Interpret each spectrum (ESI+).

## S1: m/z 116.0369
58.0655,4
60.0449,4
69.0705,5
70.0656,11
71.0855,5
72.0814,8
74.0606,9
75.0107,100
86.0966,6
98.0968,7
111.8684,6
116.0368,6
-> No annotation. tR 653 s.

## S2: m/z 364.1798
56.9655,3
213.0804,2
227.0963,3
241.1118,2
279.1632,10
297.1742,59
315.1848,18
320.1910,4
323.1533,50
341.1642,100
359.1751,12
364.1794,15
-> Likely metal adduct ion. tR 338 s.

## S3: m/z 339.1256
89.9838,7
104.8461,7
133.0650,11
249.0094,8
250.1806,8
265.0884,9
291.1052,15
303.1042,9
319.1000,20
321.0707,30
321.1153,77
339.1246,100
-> Best ion formula, uncertain: C18H16FN4O2+. tR 340 s.
Peak assignments: 339.1246 = C18H16FN4O2+ precursor; 321.1153 = C18H14FN4O+ loss of H2O; 303.1042 = C18H12FN4+ loss of 2 H2O; 291.1052 = C17H12FN4+ loss of CH4O2; 265.0884 = C15H10FN4+ loss of C3H6O2; 133.0650 = C9H9O+

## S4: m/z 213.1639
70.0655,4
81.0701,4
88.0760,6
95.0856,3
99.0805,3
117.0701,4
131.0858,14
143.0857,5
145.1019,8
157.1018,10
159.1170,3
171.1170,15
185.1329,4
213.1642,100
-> Precursor loses C2H4 to 185.1329, C3H6 to 171.1170, C4H8 to 157.1018, C5H8 to 145.1019. Fragments with one fitting formula: 171.1170 C13H15+, 159.1170 C12H15+, 157.1018 C12H13+, 145.1019 C11H13+, 143.0857 C11H11+, 131.0858 C10H11+, 117.0701 C9H9+, 95.0856 C7H11+, 81.0701 C6H9+. tR 338 s.

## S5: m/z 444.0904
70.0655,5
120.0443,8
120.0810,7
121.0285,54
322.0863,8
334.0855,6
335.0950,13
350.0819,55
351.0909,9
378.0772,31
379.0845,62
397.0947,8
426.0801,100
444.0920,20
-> Precursor loses H2O to 426.0801. Ranked ion formulas (unconfirmed): C25H18NO5S+ (score 0.87, explains 91%). Assuming C25H18NO5S+: assigned ions: 426.0801 C25H16NO4S+, 350.0819 C23H12NO3+, 334.0855 C23H12NO2+, 322.0863 C22H12NO2+, 121.0285 C7H5O2+, 120.0443 C7H6NO+. tR 326 s.

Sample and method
Study organism: Bacteria
Mass spectrometer: Q Exactive
Strain: JB182
Study: Cheese culture extracts 20190516
MassIVE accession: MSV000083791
